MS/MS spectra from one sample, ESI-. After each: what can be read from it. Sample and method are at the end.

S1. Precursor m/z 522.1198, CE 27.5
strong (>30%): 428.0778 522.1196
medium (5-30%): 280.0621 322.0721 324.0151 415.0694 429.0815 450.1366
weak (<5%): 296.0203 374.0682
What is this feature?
Formula candidates: C30H20NO8- (score 0.87, explains 95%). Top candidate: [M-H]- of C30H21NO8. Assuming C30H20NO8-: fragments: 450.1366 C28H20NO5-, 428.0778 C24H14NO7-, 374.0682 C21H12NO6-, 322.0721 C18H12NO5-, 280.0621 C16H10NO4-. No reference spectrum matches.

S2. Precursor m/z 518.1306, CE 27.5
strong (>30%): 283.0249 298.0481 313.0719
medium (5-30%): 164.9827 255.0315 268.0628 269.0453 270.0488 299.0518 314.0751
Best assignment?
Tentative composition C24H24NO12-. Likely class: Flavonoids.
Peaks:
313.0719 C17H13O6-
298.0481 C16H10O6-•
269.0453 C15H9O5-
268.0628 C15H10NO4-

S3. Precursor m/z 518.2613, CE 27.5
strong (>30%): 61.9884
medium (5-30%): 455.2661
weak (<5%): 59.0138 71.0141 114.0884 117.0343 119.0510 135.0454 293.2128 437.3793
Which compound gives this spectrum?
Formula candidates: C24H40NO11- (score 0.88, explains 85%). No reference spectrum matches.

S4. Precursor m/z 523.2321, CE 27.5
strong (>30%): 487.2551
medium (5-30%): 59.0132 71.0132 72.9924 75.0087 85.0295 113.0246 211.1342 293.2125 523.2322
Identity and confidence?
Losses from the precursor: HCl to 487.2551. Fragments with one fitting formula: 113.0246 C5H5O3-, 85.0295 C4H5O2-, 75.0087 C2H3O3-. Often a marker: 113.0246 (hexuronic acid or hexose fragment); isomers are possible. Formula: undetermined. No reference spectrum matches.

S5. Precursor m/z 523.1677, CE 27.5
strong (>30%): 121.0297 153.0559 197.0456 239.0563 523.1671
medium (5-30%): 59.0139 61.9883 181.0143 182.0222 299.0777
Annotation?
Tentative composition C21H31O15-.
Peaks:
523.1671 precursor
299.0777 C13H15O8-
239.0563 C11H11O6-
197.0456 C9H9O5-
182.0222 C8H6O5-•
181.0143 C8H5O5-
153.0559 C8H9O3-
121.0297 C7H5O2-
59.0139 C2H3O2-

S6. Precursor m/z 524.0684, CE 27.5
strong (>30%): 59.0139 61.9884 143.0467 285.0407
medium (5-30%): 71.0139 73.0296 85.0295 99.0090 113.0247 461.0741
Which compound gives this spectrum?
Fragments with one fitting formula: 143.0467 C5H7N2O3-, 113.0247 C5H5O3-, 99.0090 C4H3O3-, 85.0295 C4H5O2-, 73.0296 C3H5O2-, 71.0139 C3H3O2-, 59.0139 C2H3O2-. Formula: undetermined. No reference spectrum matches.

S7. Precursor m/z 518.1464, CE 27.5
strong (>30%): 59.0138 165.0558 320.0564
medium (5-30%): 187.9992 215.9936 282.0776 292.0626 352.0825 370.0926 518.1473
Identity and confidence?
Formula candidates: C28H24NO9- (score 0.82, explains 96%). Top candidate: [M-H]- of C28H25NO9. Assuming C28H24NO9-: main product ions: 370.0926 C19H16NO7-, 352.0825 C19H14NO6-, 320.0564 C18H10NO5-, 292.0626 C17H10NO4-, 282.0776 C16H12NO4-, 165.0558 C9H9O3-, 59.0138 C2H3O2-. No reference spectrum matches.

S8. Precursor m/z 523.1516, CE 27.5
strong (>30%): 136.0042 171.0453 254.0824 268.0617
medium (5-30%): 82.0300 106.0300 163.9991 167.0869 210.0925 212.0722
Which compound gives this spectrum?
Formula candidates: C30H23N2O7- (score 0.76, explains 93%). Top candidate: [M-H]- of C30H24N2O7. Assuming C30H23N2O7-: fragments: 268.0617 C15H10NO4-, 254.0824 C15H12NO3-, 212.0722 C13H10NO2-, 210.0925 C14H12NO-, 171.0453 C11H7O2-, 167.0869 C13H11-, 106.0300 C6H4NO-, 82.0300 C4H4NO-. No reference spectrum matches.

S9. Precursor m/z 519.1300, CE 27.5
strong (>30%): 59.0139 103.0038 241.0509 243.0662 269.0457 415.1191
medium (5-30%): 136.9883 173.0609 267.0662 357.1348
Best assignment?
Tentative composition C28H23O10-.
Peaks:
415.1191 C25H19O6-
269.0457 C15H9O5-
267.0662 C16H11O4-
243.0662 C14H11O4-
241.0509 C14H9O4-
173.0609 C11H9O2-
103.0038 C3H3O4-
59.0139 C2H3O2-

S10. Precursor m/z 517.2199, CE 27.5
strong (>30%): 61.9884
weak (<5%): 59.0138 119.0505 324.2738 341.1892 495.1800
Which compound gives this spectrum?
Formula candidates: C26H33N2O9- (score 0.17, explains 81%). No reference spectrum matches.

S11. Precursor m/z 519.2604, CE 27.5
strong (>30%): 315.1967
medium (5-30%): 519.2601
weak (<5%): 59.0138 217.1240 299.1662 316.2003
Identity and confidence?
C28H39O9-; most likely C28H40O9 as [M-H]-. No structure assigned.
Peaks:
519.2601 precursor
315.1967 C20H27O3-

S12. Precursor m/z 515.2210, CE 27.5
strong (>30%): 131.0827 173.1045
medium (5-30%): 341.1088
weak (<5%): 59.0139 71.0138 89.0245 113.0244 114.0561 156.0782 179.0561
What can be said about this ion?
Formula candidates: C18H35N4O13- (score 0.64, explains 94%). Assuming C18H35N4O13-: fragment formulas: 341.1088 C12H21O11-, 173.1045 C6H13N4O2-, 156.0782 C6H10N3O2-, 131.0827 C5H11N2O2-, 59.0139 C2H3O2-. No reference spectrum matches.

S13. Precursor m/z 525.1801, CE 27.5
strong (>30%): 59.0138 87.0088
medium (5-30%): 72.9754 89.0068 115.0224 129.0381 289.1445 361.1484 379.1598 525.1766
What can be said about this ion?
Formula candidates: C25H33O10S- (score 0.82, explains 97%). Top candidate: [M-H]- of C25H34O10S. Assuming C25H33O10S-: fragment formulas: 379.1598 C20H27O5S-, 361.1484 C20H25O4S-, 289.1445 C17H21O4-, 129.0381 C6H9OS-, 115.0224 C5H7OS-, 89.0068 C3H5OS-, 87.0088 C3H3O3-, 72.9754 C2HOS-, 59.0138 C2H3O2-. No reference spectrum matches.

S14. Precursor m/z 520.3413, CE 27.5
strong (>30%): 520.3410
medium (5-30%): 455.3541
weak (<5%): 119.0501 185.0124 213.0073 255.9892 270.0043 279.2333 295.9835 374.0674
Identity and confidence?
Tentative composition C26H51NO7P-.

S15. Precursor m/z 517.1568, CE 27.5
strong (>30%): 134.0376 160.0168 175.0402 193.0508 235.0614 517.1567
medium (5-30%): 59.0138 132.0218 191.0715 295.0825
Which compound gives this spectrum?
Tentatively COc1cc(C=CC(=O)OCC2OC(CO)(OC3OC(CO)C(O)C(O)C3O)C(O)C2O)ccc1O or a related isomer (C22H30O14, [M-H]-). Likely class: Cinnamic acids and derivatives.
Peaks:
517.1567 precursor
295.0825 C14H15O7-
235.0614 C12H11O5-
193.0508 C10H9O4-
191.0715 C11H11O3-
175.0402 C10H7O3-
134.0376 C8H6O2-•
59.0138 C2H3O2-
Chance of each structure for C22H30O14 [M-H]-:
Arillatose B, COc1cc(C=CC(=O)OCC2OC(OC3(CO)OC(CO)C(O)C3O)C(O)C(O)C2O)ccc1O, p=16%
COc1cc(C=CC(=O)OCC2OC(CO)(OC3OC(CO)C(O)C(O)C3O)C(O)C2O)ccc1O, p=7%
none of these, p=77%

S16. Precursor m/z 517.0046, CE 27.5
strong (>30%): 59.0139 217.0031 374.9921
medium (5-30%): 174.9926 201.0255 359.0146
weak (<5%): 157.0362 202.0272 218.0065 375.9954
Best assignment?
Fragments with one fitting formula: 59.0139 C2H3O2-. Formula candidates: C17H13N2O15S- (score 0.10, explains 95%). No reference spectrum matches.

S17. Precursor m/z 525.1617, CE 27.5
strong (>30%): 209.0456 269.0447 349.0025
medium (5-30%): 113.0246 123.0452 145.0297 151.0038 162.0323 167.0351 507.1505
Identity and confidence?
C24H29O13-; most likely C24H30O13 as [M-H]-. No structure assigned.
Peaks:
507.1505 C24H27O12-
209.0456 C10H9O5-
167.0351 C8H7O4-
162.0323 C9H6O3-•
145.0297 C9H5O2-
123.0452 C7H7O2-
113.0246 C5H5O3-
Chance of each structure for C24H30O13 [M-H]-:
COc1cc(C(=O)OCC2OC(OCC(O)C(O)c3ccc(O)c(OC)c3)C(O)C(O)C2O)ccc1O, p=22%
COc1cc(C(=O)OCC2OC(OC(CO)C(O)c3ccc(O)c(OC)c3)C(O)C(O)C2O)ccc1O (in silico), p=13%
none of these, p=65%

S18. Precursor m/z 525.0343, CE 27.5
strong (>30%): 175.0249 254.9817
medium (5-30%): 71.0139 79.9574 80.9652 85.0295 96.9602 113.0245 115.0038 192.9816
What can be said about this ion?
Tentatively O=C(O)C1OC(Oc2cc(O)c3c(=O)cc(-c4ccc(O)cc4)oc3c2)C(OS(=O)(=O)O)C(O)C1O or a related isomer (C21H18O14S, [M-H]-). Likely class: Flavonoids.
Peaks:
254.9817 C6H7O9S-
192.9816 C5H5O6S-
175.0249 C6H7O6-
115.0038 C4H3O4-
113.0245 C5H5O3-
96.9602 HO4S-
85.0295 C4H5O2-
80.9652 HO3S-
71.0139 C3H3O2-

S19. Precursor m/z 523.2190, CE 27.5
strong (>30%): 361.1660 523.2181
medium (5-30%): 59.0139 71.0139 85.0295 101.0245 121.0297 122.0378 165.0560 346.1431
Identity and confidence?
Tentatively Secoisolariciresinol monoglucoside, COc1cc(CC(CO)C(COC2OC(CO)C(O)C(O)C2O)Cc2ccc(O)c(OC)c2)ccc1O or a related isomer (C26H36O11, [M-H]-). Likely class: Lignan glycosides.
Peaks:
523.2181 precursor
361.1660 C20H25O6-
165.0560 C9H9O3-
122.0378 C7H6O2-•
121.0297 C7H5O2-
101.0245 C4H5O3-
85.0295 C4H5O2-
71.0139 C3H3O2-
59.0139 C2H3O2-
Chance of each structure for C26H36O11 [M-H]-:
Secoisolariciresinol monoglucoside, COc1cc(CC(CO)C(COC2OC(CO)C(O)C(O)C2O)Cc2ccc(O)c(OC)c2)ccc1O, p=55%
none of these, p=45%

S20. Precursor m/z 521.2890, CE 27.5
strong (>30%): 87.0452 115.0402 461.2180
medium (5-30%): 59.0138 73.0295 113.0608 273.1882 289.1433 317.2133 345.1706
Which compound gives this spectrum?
Fragments with one fitting formula: 115.0402 C5H7O3-, 113.0608 C6H9O2-, 87.0452 C4H7O2-, 73.0295 C3H5O2-, 59.0138 C2H3O2-. Formula: undetermined. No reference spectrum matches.

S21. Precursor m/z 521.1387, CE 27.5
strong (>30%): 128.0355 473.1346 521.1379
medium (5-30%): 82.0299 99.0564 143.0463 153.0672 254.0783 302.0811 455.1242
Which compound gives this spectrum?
Losses from the precursor: CH4S to 473.1346. Fragments with one fitting formula: 153.0672 C7H9N2O2-, 143.0463 C5H7N2O3-, 128.0355 C5H6NO3-, 99.0564 C4H7N2O-, 82.0299 C4H4NO-. Formula: undetermined. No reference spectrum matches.

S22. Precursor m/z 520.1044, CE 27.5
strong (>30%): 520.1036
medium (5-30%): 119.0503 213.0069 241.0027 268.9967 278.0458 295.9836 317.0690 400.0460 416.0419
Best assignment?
Formula: undetermined. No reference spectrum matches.

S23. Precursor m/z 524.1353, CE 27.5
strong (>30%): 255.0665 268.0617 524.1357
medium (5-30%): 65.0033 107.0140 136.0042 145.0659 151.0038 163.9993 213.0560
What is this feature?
Formula candidates: C30H22NO8- (score 0.87, explains 94%). Top candidate: [M-H]- of C30H23NO8. Assuming C30H22NO8-: main product ions: 268.0617 C15H10NO4-, 255.0665 C15H11O4-, 213.0560 C13H9O3-, 145.0659 C10H9O-, 65.0033 C4HO-. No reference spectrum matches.

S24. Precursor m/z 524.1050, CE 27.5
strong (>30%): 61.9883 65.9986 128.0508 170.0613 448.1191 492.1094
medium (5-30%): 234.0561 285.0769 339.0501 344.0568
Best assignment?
Fragments with one fitting formula: 128.0508 C9H6N-. Formula: undetermined. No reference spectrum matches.

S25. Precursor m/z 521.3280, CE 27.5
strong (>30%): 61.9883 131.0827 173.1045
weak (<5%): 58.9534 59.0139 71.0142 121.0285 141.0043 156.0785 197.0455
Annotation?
Fragments with one fitting formula: 173.1045 C6H13N4O2-, 131.0827 C5H11N2O2-. Formula: undetermined. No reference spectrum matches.

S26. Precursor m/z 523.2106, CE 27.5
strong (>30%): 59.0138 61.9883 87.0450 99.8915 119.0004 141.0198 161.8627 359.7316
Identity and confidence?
Tentative composition C27H36ClO8-. Much of the strong signal is not assigned to this ion.

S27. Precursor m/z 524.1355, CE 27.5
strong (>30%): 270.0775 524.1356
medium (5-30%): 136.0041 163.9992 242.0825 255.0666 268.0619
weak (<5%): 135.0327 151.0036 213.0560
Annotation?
Formula candidates: C30H22NO8- (score 0.86, explains 100%). Top candidate: [M-H]- of C30H23NO8. Assuming C30H22NO8-: fragments: 270.0775 C15H12NO4-, 268.0619 C15H10NO4-, 255.0666 C15H11O4-, 242.0825 C14H12NO3-, 213.0560 C13H9O3-. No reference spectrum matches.

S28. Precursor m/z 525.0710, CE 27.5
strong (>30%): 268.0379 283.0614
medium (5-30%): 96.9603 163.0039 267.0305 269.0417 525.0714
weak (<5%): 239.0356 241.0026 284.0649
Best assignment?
C22H21O13S-; most likely C22H22O13S as [M-H]-. No structure assigned.
Peaks:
525.0714 precursor
283.0614 C16H11O5-
268.0379 C15H8O5-•
241.0026 C6H9O8S-
96.9603 HO4S-

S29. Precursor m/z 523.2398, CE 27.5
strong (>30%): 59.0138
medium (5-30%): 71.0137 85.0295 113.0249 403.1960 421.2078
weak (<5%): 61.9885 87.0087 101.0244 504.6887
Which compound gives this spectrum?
Tentative composition C23H39O13-.
Peaks:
421.2078 C19H33O10-
113.0249 C5H5O3-
87.0087 C3H3O3-
85.0295 C4H5O2-
71.0137 C3H3O2-
59.0138 C2H3O2-

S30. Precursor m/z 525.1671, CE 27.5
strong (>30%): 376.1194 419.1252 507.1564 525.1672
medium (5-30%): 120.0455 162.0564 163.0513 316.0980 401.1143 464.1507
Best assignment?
Losses from the precursor: H2O to 507.1564. Formula candidates: C30H25N2O7- (score 0.87, explains 97%). Top candidate: [M-H]- of C30H26N2O7. Assuming C30H25N2O7-: peaks explained: 507.1564 C30H23N2O6-, 464.1507 C29H22NO5-, 419.1252 C23H19N2O6-, 401.1143 C23H17N2O5-, 376.1194 C22H18NO5-, 316.0980 C20H14NO3-, 163.0513 C8H7N2O2-, 162.0564 C9H8NO2-, 120.0455 C7H6NO-. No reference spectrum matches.

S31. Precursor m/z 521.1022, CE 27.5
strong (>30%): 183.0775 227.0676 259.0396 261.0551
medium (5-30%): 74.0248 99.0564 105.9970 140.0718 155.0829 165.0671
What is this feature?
Fragments with one fitting formula: 155.0829 C7H11N2O2-, 140.0718 C7H10NO2-, 99.0564 C4H7N2O-, 74.0248 C2H4NO2-. Often a marker: 74.0248 (glycinate); isomers are possible. Formula candidates: C26H21N2O8S- (score 0.24, explains 100%). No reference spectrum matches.

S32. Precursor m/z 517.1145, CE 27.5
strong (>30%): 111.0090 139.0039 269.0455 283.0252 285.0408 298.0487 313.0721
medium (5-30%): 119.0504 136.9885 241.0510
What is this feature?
Tentative composition C28H21O10-.
Peaks:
313.0721 C17H13O6-
298.0487 C16H10O6-•
285.0408 C15H9O6-
269.0455 C15H9O5-
241.0510 C14H9O4-
119.0504 C8H7O-
111.0090 C5H3O3-

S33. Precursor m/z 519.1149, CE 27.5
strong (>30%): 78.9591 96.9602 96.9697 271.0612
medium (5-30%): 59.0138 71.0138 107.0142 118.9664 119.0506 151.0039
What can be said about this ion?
Fragments with one fitting formula: 71.0138 C3H3O2-, 59.0138 C2H3O2-. Formula: undetermined. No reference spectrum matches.

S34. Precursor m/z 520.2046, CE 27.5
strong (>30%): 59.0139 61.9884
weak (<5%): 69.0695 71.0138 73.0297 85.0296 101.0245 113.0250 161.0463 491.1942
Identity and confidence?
Fragments with one fitting formula: 59.0139 C2H3O2-. Formula candidates: C22H34NO13- (score 0.76, explains 90%). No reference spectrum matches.

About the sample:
Species named by the depositors: Scutellaria barbata
Mass spectrometer: Q Exactive
Dataset: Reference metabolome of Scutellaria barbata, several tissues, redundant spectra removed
